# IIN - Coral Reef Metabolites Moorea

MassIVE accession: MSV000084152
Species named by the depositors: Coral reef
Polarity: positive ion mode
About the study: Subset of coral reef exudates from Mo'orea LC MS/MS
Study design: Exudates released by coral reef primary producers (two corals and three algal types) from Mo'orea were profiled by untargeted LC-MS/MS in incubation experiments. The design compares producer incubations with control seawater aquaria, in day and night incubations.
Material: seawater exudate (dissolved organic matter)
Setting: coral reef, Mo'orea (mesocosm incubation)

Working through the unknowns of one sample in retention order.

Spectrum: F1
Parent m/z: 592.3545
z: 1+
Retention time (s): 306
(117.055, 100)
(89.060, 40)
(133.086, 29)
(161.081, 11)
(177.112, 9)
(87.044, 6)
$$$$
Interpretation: [M+NH4]+ of C25H50O14, probably COC(=O)COCCOCCOCCOCCOCCOCCOCCOCCOCCOCCOCCO.
Structure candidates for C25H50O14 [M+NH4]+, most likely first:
- COC(=O)COCCOCCOCCOCCOCCOCCOCCOCCOCCOCCOCCO, p=74%
- other, p=26%
Annotated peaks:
- 87.044 = C4H7O2+
- 89.060 = C4H9O2+
- 117.055 = C5H9O3+
- 133.086 = C6H13O3+
- 161.081 = C7H13O4+
- 177.112 = C8H17O4+

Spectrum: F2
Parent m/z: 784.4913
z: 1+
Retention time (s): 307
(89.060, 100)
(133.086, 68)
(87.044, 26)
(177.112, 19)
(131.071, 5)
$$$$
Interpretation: [M+NH4]+ of C34H70O18, probably HO-PEG17-OH, OCCOCCOCCOCCOCCOCCOCCOCCOCCOCCOCCOCCOCCOCCOCCOCCOCCO.
Structure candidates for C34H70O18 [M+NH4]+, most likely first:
- HO-PEG17-OH, OCCOCCOCCOCCOCCOCCOCCOCCOCCOCCOCCOCCOCCOCCOCCOCCOCCO, p=87%
- other, p=13%
Annotated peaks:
- 87.044 = C4H7O2+
- 89.060 = C4H9O2+
- 131.071 = C6H11O3+
- 133.086 = C6H13O3+
- 177.112 = C8H17O4+

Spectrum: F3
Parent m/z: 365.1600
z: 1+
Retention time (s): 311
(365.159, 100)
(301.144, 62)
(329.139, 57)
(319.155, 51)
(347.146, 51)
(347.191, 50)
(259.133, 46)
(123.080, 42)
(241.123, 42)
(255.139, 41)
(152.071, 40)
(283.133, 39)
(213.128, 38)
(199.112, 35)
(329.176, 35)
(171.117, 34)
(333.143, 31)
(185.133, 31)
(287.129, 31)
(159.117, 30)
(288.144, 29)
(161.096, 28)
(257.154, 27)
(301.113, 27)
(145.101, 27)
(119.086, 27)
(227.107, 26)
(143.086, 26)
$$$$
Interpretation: Ion C19H25O7+, likely [M+H]+ of C19H24O7; structure open.
Annotated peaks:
- 119.086 = C9H11+
- 123.080 = C8H11O+
- 143.086 = C11H11+
- 145.101 = C11H13+
- 159.117 = C12H15+
- 161.096 = C11H13O+
- 171.117 = C13H15+
- 185.133 = C14H17+
- 199.112 = C14H15O+
- 213.128 = C15H17O+
- 227.107 = C15H15O2+
- 241.123 = C16H17O2+
- 255.139 = C17H19O2+
- 257.154 = C17H21O2+
- 259.133 = C16H19O3+
- 283.133 = C18H19O3+
- 301.144 = C18H21O4+
- 319.155 = C18H23O5+
- 329.139 = C19H21O5+
- 365.159 = C19H25O7+ (precursor)

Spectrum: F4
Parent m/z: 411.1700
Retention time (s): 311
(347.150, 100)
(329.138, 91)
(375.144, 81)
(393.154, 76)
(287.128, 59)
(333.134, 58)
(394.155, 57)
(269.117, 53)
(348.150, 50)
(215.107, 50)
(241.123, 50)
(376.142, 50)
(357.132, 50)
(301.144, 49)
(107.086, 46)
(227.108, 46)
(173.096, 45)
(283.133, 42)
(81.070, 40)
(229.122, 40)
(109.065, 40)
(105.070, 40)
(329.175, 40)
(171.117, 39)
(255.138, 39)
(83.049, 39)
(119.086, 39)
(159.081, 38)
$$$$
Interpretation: Likely calcium adduct ion: CaC16H34NO6Cl+.

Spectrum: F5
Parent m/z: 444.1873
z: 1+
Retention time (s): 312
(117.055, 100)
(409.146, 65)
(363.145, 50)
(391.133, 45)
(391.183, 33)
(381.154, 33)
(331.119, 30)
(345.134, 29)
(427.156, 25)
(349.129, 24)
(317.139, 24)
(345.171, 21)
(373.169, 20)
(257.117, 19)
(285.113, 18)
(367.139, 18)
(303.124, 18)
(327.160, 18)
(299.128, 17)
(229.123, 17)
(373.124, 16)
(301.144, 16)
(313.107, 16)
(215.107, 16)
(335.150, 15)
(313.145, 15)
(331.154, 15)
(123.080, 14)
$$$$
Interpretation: Tentative composition C20H30NO10+.
Annotated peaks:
- 117.055 = C5H9O3+
- 123.080 = C8H11O+
- 215.107 = C14H15O2+
- 229.123 = C15H17O2+
- 285.113 = C17H17O4+
- 299.128 = C18H19O4+
- 301.144 = C18H21O4+
- 303.124 = C17H19O5+
- 313.107 = C18H17O5+
- 313.145 = C19H21O4+
- 317.139 = C18H21O5+
- 331.119 = C18H19O6+
- 331.154 = C19H23O5+
- 335.150 = C18H23O6+
- 345.134 = C19H21O6+
- 349.129 = C18H21O7+
- 363.145 = C19H23O7+
- 367.139 = C18H23O8+
- 381.154 = C19H25O8+
- 391.183 = C17H29NO9+•

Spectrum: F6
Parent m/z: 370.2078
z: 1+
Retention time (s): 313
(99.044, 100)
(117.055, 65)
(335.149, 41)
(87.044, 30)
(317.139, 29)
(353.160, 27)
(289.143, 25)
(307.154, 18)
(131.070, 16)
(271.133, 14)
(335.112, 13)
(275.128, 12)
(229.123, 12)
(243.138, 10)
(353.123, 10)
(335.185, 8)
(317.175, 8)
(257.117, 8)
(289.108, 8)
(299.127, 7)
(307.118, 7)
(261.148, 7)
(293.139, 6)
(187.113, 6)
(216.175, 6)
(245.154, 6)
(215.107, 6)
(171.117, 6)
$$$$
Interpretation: Ion C15H32NO9+, likely [M+NH4]+ of C15H28O9; structure open.

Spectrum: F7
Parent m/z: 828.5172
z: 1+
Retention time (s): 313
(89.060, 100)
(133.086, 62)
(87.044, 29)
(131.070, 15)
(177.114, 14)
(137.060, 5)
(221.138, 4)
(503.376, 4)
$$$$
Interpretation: [M+NH4]+ of C36H74O19; best candidate, uncertain: OCCOCCOCCOCCOCCOCCOCCOCCOCCOCCOCCOCCOCCOCCOCCOCCOCCOCCO. Likely class: Organooxygen compounds.
Structure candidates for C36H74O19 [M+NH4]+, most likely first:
- OCCOCCOCCOCCOCCOCCOCCOCCOCCOCCOCCOCCOCCOCCOCCOCCOCCOCCO, p=70%
- other, p=30%
Annotated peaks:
- 87.044 = C4H7O2+
- 89.060 = C4H9O2+
- 131.070 = C6H11O3+
- 133.086 = C6H13O3+
- 137.060 = C8H9O2+
- 221.138 = C10H21O5+

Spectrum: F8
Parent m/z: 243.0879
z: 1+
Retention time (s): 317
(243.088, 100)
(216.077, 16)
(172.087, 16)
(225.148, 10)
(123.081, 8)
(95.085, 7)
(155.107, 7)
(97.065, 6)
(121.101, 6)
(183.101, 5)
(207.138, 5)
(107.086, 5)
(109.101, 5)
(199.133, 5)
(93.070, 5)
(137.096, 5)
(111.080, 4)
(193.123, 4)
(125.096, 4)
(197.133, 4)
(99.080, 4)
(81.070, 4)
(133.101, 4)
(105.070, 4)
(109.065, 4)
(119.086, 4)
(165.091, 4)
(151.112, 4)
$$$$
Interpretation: [M+H]+ of C12H10N4O2; best candidate, uncertain: lumichrome, Cc1cc2nc3[nH]c(=O)[nH]c(=O)c3nc2cc1C.

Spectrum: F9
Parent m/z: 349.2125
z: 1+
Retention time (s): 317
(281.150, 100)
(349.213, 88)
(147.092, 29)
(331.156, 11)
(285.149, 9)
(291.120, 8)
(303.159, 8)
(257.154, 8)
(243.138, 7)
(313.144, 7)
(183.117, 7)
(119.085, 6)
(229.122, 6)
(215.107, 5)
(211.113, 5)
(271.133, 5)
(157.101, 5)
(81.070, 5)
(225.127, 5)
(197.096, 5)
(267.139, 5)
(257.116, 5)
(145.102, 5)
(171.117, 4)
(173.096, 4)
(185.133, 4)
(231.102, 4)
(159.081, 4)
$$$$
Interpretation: Tentative composition C19H29N2O4+.
Annotated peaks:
- 81.070 = C6H9+
- 119.085 = C9H11+
- 145.102 = C11H13+
- 147.092 = C9H11N2+
- 157.101 = C12H13+
- 159.081 = C11H11O+
- 171.117 = C13H15+
- 173.096 = C12H13O+
- 183.117 = C14H15+
- 185.133 = C14H17+
- 215.107 = C14H15O2+
- 225.127 = C16H17O+
- 229.122 = C15H17O2+
- 231.102 = C14H15O3+
- 243.138 = C16H19O2+
- 257.154 = C17H21O2+
- 267.139 = C18H19O2+
- 271.133 = C17H19O3+
- 281.150 = C14H21N2O4+
- 285.149 = C18H21O3+
- 303.159 = C18H23O4+
- 349.213 = C19H29N2O4+ (precursor)

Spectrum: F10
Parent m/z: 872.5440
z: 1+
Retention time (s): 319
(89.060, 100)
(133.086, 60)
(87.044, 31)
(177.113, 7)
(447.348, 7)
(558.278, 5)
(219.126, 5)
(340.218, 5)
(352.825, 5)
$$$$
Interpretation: [M+NH4]+ of C38H78O20, probably OCCOCCOCCOCCOCCOCCOCCOCCOCCOCCOCCOCCOCCOCCOCCOCCOCCOCCOCCO.
Structure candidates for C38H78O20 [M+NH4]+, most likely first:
- OCCOCCOCCOCCOCCOCCOCCOCCOCCOCCOCCOCCOCCOCCOCCOCCOCCOCCOCCO, p=72%
- other, p=28%
Annotated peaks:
- 87.044 = C4H7O2+
- 89.060 = C4H9O2+
- 133.086 = C6H13O3+
- 177.113 = C8H17O4+
- 447.348 = C28H47O4+

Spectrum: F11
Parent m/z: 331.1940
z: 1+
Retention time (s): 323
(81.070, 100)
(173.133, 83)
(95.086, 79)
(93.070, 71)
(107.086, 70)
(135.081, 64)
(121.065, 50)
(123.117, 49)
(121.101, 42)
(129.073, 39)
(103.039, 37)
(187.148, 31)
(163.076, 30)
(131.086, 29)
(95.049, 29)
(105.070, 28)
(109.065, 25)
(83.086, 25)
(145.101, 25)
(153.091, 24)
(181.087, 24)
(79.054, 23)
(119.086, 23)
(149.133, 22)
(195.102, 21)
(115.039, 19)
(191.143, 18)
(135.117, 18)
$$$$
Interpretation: Ranked ion formulas (unconfirmed): C17H31O4S+ 0.64. If right, neutral C17H30O4S, [M+H]+. Under C17H31O4S+: assigned ions: 195.102 C11H15O3+, 191.143 C13H19O+, 187.148 C14H19+, 181.087 C10H13O3+, 173.133 C13H17+, 163.076 C10H11O2+, 153.091 C9H13O2+, 149.133 C11H17+, 145.101 C11H13+, 135.117 C10H15+, 135.081 C9H11O+, 131.086 C10H11+, 129.073 C7H13S+, 123.117 C9H15+, 121.101 C9H13+, 121.065 C8H9O+, 119.086 C9H11+, 115.039 C5H7O3+, 109.065 C7H9O+, 107.086 C8H11+, 105.070 C8H9+, 103.039 C4H7O3+, 95.086 C7H11+, 95.049 C6H7O+, 93.070 C7H9+, 83.086 C6H11+, 81.070 C6H9+, 79.054 C6H7+.

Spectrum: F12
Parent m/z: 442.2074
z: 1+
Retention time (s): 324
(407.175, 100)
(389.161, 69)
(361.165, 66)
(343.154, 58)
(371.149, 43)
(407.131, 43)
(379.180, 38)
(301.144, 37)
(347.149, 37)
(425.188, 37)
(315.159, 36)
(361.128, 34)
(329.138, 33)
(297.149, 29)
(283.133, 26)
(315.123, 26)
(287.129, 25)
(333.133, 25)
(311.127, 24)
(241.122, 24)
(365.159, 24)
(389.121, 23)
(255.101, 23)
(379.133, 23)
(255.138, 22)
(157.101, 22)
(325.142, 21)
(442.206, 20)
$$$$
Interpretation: Ion C21H32NO9+, likely [M+NH4]+ of C21H28O9; structure open.
Annotated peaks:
- 157.101 = C12H13+
- 241.122 = C16H17O2+
- 283.133 = C18H19O3+
- 297.149 = C19H21O3+
- 301.144 = C18H21O4+
- 311.127 = C19H19O4+
- 315.123 = C18H19O5+
- 315.159 = C19H23O4+
- 329.138 = C19H21O5+
- 333.133 = C18H21O6+
- 343.154 = C20H23O5+
- 347.149 = C19H23O6+
- 361.128 = C19H21O7+
- 361.165 = C20H25O6+
- 365.159 = C19H25O7+
- 371.149 = C21H23O6+
- 389.161 = C21H25O7+
- 442.206 = C21H32NO9+ (precursor)

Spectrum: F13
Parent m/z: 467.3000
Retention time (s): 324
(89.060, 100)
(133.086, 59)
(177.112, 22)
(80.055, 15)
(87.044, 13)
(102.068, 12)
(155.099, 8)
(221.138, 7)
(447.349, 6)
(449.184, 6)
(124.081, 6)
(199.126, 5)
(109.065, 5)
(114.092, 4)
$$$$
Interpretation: Fragments with one fitting formula: 133.086 C6H13O3+, 89.060 C4H9O2+, 87.044 C4H7O2+. Ranked ion formulas (unconfirmed): C26H43O7+ 0.21.

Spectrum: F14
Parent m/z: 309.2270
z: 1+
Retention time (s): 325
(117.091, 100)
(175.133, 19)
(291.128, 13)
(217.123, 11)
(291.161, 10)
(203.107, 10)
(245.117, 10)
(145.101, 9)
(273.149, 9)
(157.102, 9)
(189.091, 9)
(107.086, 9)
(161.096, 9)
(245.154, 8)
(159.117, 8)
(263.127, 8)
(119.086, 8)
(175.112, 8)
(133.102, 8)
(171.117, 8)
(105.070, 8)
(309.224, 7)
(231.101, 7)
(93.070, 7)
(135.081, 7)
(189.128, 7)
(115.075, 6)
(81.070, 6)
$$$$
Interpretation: Tentative composition C15H33O6+. A better scan would help confirm this.
Structure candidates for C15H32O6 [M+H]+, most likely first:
- PPG (5), CC(O)COC(C)COC(C)COC(C)COC(C)CO, p=15%
- CC(O)COC(C)COCC(C)OCC(C)OCC(C)O, p=4%
- CC(O)COCC(C)OC(C)COCC(C)OC(C)CO, p=4%
- other, p=77%
Annotated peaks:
- 81.070 = C6H9+
- 93.070 = C7H9+
- 105.070 = C8H9+
- 107.086 = C8H11+
- 115.075 = C6H11O2+
- 117.091 = C6H13O2+
- 119.086 = C9H11+
- 133.102 = C10H13+
- 135.081 = C9H11O+
- 145.101 = C11H13+
- 157.102 = C12H13+
- 159.117 = C12H15+
- 161.096 = C11H13O+
- 175.133 = C9H19O3+

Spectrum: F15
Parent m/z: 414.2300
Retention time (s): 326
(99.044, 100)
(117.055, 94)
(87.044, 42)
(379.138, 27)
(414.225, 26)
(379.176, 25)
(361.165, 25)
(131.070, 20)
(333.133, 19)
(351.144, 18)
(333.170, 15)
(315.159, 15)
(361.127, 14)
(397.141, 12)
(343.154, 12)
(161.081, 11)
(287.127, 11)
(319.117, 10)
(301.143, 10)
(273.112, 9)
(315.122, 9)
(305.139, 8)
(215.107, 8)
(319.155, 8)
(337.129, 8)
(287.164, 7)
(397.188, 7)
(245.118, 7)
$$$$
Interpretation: Fragments with one fitting formula: 161.081 C7H13O4+, 131.070 C6H11O3+, 117.055 C5H9O3+, 99.044 C5H7O2+, 87.044 C4H7O2+.

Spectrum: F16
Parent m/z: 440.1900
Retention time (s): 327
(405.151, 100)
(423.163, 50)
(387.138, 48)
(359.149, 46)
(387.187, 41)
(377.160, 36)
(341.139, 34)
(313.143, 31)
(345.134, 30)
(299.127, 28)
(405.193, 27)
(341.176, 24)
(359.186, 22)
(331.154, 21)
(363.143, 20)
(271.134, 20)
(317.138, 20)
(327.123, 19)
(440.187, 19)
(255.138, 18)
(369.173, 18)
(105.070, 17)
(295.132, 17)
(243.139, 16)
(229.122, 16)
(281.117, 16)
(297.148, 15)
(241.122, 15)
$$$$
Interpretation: Ion C21H30NO9+, likely [M+NH4]+ of C21H26O9; structure open.
Annotated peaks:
- 105.070 = C8H9+
- 229.122 = C15H17O2+
- 241.122 = C16H17O2+
- 243.139 = C16H19O2+
- 255.138 = C17H19O2+
- 271.134 = C17H19O3+
- 281.117 = C18H17O3+
- 295.132 = C19H19O3+
- 297.148 = C19H21O3+
- 299.127 = C18H19O4+
- 313.143 = C19H21O4+
- 317.138 = C18H21O5+
- 327.123 = C19H19O5+
- 331.154 = C19H23O5+
- 341.139 = C20H21O5+
- 345.134 = C19H21O6+
- 359.149 = C20H23O6+
- 377.160 = C20H25O7+
- 440.187 = C21H30NO9+ (precursor)

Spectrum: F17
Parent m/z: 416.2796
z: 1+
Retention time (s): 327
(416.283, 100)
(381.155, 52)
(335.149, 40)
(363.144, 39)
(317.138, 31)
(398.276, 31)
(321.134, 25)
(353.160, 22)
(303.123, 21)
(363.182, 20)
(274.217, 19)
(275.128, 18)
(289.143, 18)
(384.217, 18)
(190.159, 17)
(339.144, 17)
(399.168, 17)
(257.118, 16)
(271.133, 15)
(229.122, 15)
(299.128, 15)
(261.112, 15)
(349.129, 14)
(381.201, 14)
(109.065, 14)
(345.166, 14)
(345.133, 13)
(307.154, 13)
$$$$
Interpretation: Fragments with one fitting formula: 109.065 C7H9O+.

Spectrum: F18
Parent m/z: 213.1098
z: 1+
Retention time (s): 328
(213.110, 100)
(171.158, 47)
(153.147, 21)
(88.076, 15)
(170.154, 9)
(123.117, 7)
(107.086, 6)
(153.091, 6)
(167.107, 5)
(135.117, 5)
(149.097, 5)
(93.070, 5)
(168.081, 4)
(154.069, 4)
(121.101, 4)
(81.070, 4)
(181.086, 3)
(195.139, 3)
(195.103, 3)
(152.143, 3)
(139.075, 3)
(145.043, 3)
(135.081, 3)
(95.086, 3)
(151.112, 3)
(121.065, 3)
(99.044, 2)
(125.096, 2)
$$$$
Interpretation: Tentative composition C9H18NaO4+. This ion alone may not settle the call.

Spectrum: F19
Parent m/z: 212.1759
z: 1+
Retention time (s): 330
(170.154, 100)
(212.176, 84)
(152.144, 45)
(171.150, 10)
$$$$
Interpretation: Ion C11H22N3O+, likely [M+H]+ of C11H21N3O; structure open.
Annotated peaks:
- 152.144 = C10H18N+
- 170.154 = C10H20NO+
- 171.150 = C9H19N2O+
- 212.176 = C11H22N3O+ (precursor)
